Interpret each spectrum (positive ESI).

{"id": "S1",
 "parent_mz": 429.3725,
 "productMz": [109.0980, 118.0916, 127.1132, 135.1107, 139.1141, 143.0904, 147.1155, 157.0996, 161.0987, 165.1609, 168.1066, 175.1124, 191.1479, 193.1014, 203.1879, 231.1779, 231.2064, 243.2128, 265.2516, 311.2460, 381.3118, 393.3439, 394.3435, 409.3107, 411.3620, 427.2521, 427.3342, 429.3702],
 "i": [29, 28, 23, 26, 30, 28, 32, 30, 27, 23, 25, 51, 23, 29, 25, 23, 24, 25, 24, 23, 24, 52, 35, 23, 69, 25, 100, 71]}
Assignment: Tentative composition C29H49O2+. Some main peaks are unassigned, so the spectrum may be mixed. Retention 7.4 min.

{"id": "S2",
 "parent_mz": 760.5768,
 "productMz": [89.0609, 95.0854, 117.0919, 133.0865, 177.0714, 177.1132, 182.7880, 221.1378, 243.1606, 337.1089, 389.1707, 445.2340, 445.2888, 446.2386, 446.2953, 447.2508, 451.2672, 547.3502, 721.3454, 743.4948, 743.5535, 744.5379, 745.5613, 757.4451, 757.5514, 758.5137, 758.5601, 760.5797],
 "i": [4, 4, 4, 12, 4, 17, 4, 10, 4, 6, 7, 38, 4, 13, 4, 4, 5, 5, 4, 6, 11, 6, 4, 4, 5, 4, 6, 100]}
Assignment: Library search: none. No formula scored well. Small ions: 133.0865 C6H13O3+, 117.0919 C6H13O2+, 95.0854 C7H11+. Commonly read as 133.0865 (polyethylene glycol unit), though other structures fit. Retention 7.1 min.

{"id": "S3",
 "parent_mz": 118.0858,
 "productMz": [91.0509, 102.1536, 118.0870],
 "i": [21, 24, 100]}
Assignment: Tentative composition C5H12NO2+. This scan alone may not settle the call. Retention 6.0 min.

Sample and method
Species: Homo sapiens
MS platform: maXis
Preparation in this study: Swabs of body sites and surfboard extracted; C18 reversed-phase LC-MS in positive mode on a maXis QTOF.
Material: skin swab: Foot
Method: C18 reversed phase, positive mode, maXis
Study: Surferbiome Ireland
Tags: surfer, american gut
